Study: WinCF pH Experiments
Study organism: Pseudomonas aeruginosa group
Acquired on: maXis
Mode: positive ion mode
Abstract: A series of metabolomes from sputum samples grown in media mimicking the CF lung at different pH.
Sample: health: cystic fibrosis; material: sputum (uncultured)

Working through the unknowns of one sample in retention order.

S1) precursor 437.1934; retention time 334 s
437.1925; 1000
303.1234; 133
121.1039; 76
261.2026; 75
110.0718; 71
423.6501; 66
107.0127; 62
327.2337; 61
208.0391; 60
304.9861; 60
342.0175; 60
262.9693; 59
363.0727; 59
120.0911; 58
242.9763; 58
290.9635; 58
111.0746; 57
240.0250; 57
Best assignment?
Ion formula probably C24H30NaO6+. A better scan would help confirm this.

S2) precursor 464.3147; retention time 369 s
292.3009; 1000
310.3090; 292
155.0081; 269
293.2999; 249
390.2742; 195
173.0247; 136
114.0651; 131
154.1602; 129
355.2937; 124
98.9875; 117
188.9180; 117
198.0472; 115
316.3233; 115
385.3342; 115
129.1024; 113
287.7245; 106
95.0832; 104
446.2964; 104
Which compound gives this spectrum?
A weak lead: LPE O-18:2, C23H46NO6P, [M+H]+.

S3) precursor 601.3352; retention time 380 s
341.3055; 1000 "C21H41O3+"
342.3080; 226
173.0223; 130
267.2649; 128
285.2755; 109
155.0130; 105
184.0739; 99
459.2396; 98
339.2924; 93
318.2275; 88
371.2357; 85
109.1042; 80
104.1093; 76
461.2609; 76
137.1285; 75
98.9857; 72
544.3346; 72
441.0843; 69
Which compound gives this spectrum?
Probably LPI 18:0, C27H53O12P, as [M+H]+. Estimated probability 0.75.

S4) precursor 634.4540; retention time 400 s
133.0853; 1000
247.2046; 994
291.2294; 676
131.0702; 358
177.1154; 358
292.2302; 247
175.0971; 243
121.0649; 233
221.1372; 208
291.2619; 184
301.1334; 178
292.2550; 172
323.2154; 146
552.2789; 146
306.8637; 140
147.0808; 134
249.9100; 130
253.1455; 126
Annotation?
The ion is C33H64NO10+.

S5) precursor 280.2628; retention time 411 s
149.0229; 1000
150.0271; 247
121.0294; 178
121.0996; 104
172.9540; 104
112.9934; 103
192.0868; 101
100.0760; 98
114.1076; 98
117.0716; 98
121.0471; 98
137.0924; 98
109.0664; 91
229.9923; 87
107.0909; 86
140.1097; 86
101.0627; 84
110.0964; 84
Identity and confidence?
Ion formula probably C18H34NO+. Some main peaks are unassigned, so the spectrum may be mixed.

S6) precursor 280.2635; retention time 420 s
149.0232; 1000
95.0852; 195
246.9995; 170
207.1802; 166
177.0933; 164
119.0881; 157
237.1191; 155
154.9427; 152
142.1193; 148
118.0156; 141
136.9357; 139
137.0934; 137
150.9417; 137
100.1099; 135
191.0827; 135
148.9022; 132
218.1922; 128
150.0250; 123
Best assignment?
Ion formula probably C18H34NO+. Some main peaks are unassigned, so the spectrum may be mixed.

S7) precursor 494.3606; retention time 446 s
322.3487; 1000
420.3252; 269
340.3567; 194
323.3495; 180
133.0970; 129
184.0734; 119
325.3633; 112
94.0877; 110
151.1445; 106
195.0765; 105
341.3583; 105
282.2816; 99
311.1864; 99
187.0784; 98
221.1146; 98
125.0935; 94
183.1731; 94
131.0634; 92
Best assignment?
The ion is C25H53NO6P+. A better scan would help confirm this.

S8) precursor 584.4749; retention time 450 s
304.2606; 1000
133.0868; 620 "C6H13O3+"
177.1111; 325 "C8H17O4+"
271.3215; 228
305.2607; 201
371.2269; 154 "C16H35O9+"
247.2496; 129
302.2469; 127 "C20H32NO+"
302.1419; 118
182.1362; 116
327.2049; 116
270.3121; 115
282.2950; 111
305.2245; 111 "C23H29+"
121.1041; 110
465.2565; 110
163.1529; 108
192.1255; 107
What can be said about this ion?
Tentatively CCCCCCCCCCCCCCOCCOCCOCCOCCOCCOCCOCCOCCO or a related isomer (C30H62O9, [M+NH4]+). Estimated probability 0.68.
Chance of each structure for C30H62O9 [M+NH4]+: CCCCCCCCCCCCCCOCCOCCOCCOCCOCCOCCOCCOCCO 0.68; none of these 0.32

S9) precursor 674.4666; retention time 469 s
323.1847; 1000 "C18H27O5+"
267.1238; 589 "C14H19O5+"
433.1863; 484 "C23H29O8+"
471.2399; 338
415.1780; 330
489.2509; 324 "C27H37O8+"
434.1931; 255 "C23H30O8+•"
527.3057; 243
268.1273; 178
472.2364; 171
324.1895; 164
379.2520; 164 "C25H33NO2+•"
319.2742; 153
140.0669; 119
528.3088; 109
415.3589; 107 "C28H47O2+"
435.1865; 103 "C22H29NO8+•"
379.2896; 94
Identity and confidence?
C39H64NO8+; most likely C39H60O8 as [M+NH4]+. No structure assigned. Estimated probability 0.74.
Chance of each structure for C39H60O8 [M+NH4]+: CC(C)(C)c1cc(CCC(=O)OCC(CO)(CO)COC(=O)CCc2cc(C(C)(C)C)c(O)c(C(C)(C)C)c2)cc(C(C)(C)C)c1O 0.44; none of these 0.56

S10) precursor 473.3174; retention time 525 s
361.1925; 1000 "C21H30O3P+"
305.1295; 293 "C17H22O3P+"
362.1982; 222
249.0686; 160
306.1309; 159
244.2644; 151
417.2510; 126
226.2492; 126
185.1504; 122
145.0702; 75
397.3490; 70
417.1898; 67
470.4192; 64
284.8485; 61
452.4416; 59
69.9287; 57
147.1193; 53
285.1841; 53
Best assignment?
Ion formula probably C29H46O3P+. A better scan would help confirm this. Estimated probability 0.73.
Chance of each structure for C29H45O3P [M+H]+: bis(2,4-ditert-butylphenyl) methyl phosphite, COP(Oc1ccc(C(C)(C)C)cc1C(C)(C)C)Oc1ccc(C(C)(C)C)cc1C(C)(C)C 0.19; CC(C)(C)c1ccc(OP(C)(=O)Oc2ccc(C(C)(C)C)cc2C(C)(C)C)c(C(C)(C)C)c1 0.10; none of these 0.71

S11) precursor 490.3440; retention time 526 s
361.1918; 1000 "C21H30O3P+"
417.2543; 490 "C25H38O3P+ (loss of C4H11N)"
362.1956; 218
418.2587; 185
305.1313; 181 "C17H22O3P+"
361.2523; 89
306.1298; 80
473.3109; 77
363.1972; 76
419.2591; 75
249.0658; 60 "C13H14O3P+"
235.8044; 54
166.0958; 54
254.2500; 46
115.0801; 45
240.1217; 45
416.2771; 45
305.2118; 44
Which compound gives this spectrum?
Ion formula probably C29H49NO3P+. Estimated probability 0.52.
Chance of each structure for C29H45O3P [M+NH4]+: CC(C)(C)c1ccc(OP(C)(=O)Oc2ccc(C(C)(C)C)cc2C(C)(C)C)c(C(C)(C)C)c1 0.24; bis(2,4-ditert-butylphenyl) methyl phosphite, COP(Oc1ccc(C(C)(C)C)cc1C(C)(C)C)Oc1ccc(C(C)(C)C)cc1C(C)(C)C 0.07; none of these 0.69

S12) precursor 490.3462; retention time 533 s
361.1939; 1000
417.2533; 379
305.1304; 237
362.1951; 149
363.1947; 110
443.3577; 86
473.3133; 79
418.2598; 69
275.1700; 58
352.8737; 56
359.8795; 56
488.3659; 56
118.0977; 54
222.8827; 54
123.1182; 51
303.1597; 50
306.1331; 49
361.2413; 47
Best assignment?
Ion formula probably C31H44N3O2+. A better scan would help confirm this.

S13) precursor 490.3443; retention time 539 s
361.1921; 1000 "C21H30O3P+"
417.2547; 415 "C25H38O3P+ (loss of C4H11N)"
362.1949; 328
305.1293; 194 "C17H22O3P+"
418.2593; 103
473.3148; 73 "C29H46O3P+ (loss of NH3)"
363.1988; 38
419.2624; 36
306.1316; 26
375.2201; 26
249.0660; 24
123.1233; 20
417.3275; 20
209.1587; 20
263.2368; 20
391.3112; 19
474.3243; 19
444.3538; 19
What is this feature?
Ion formula probably C29H49NO3P+. Estimated probability 0.52.
Chance of each structure for C29H45O3P [M+NH4]+: CC(C)(C)c1ccc(OP(C)(=O)Oc2ccc(C(C)(C)C)cc2C(C)(C)C)c(C(C)(C)C)c1 0.24; bis(2,4-ditert-butylphenyl) methyl phosphite, COP(Oc1ccc(C(C)(C)C)cc1C(C)(C)C)Oc1ccc(C(C)(C)C)cc1C(C)(C)C 0.07; none of these 0.69

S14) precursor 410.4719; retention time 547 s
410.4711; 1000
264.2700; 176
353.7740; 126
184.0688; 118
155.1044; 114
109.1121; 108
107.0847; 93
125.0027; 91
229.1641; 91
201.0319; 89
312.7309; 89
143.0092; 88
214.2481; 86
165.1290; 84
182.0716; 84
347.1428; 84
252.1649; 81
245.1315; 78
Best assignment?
Ion formula probably C28H60N+. A better scan would help confirm this.

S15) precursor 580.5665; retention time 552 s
284.2944; 1000 "C18H38NO+"
285.2967; 283
286.3121; 152
264.2681; 93 "C18H34N+"
284.2287; 84
167.0324; 80
282.3114; 67
259.1189; 44
140.0840; 42
327.3384; 42
287.3089; 42
125.1300; 39
467.2823; 39
95.0891; 38
228.7763; 38
263.7697; 38
287.3412; 38
375.2013; 38
What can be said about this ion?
Ion formula probably C37H74NO3+. Estimated probability 0.82.

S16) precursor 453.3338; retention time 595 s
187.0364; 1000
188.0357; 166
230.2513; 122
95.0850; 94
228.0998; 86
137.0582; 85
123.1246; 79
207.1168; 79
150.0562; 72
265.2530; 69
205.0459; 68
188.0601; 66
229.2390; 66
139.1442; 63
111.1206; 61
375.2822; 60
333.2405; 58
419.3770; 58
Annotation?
Ion formula probably C30H45O3+. The call may need more than this one scan. Some main peaks are unassigned, so the spectrum may be mixed.

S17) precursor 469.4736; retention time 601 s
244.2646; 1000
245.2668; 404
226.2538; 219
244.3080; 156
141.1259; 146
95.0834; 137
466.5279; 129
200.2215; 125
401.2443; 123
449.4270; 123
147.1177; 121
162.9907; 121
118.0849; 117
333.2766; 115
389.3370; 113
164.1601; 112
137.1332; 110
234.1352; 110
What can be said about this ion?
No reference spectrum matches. No formula scored well. Small ions: 147.1177 C11H15+, 137.1332 C10H17+.

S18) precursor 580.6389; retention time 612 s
254.2823; 1000 "C17H36N+"
282.3164; 497 "C19H40N+"
256.2623; 306 "C16H34NO+"
492.5534; 286
284.2933; 203 "C18H38NO+"
312.2886; 200
580.6332; 164 "C39H82NO+ (precursor)"
510.5570; 135 "C34H72NO+ (loss of C5H10)"
537.4938; 121
257.3144; 110
188.9702; 106
521.5811; 105
198.2265; 98
316.2989; 97
280.3030; 96
255.8752; 89
263.2567; 89
225.0816; 88
Identity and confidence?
Ion formula probably C39H82NO+. Estimated probability 0.81.

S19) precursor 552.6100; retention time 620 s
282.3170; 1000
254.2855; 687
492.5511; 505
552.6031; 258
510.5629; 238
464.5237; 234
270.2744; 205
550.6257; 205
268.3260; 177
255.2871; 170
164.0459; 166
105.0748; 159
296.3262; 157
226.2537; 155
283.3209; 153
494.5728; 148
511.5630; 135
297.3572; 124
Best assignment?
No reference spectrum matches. Ranked ion formulas (unconfirmed): C37H78NO+ 0.46. Mass differences fit C3H6 to 510.5629.

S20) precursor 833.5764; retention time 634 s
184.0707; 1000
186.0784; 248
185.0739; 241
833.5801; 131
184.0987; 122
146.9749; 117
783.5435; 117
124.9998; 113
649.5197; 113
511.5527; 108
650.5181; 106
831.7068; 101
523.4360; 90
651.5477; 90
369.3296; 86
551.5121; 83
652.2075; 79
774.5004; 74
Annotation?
Ion formula probably C47H82N2O8P+. A better scan would help confirm this.
